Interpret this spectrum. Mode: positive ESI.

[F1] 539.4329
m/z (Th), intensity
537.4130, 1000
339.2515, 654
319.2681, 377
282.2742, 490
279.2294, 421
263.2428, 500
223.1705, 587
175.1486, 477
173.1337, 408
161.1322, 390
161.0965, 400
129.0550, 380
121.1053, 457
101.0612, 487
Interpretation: Ranked ion formulas (unconfirmed): C32H59O6+ 0.15. Low-mass fragments fit 173.1337 C13H17+, 161.1322 C12H17+. Elutes at 8.3 min.

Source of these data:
Source: Homo sapiens
Mass spectrometer: maXis
Study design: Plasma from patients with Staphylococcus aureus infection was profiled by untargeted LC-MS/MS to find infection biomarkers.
Sample metadata: material: plasma
Title: S aureus infection biomarkers
MassIVE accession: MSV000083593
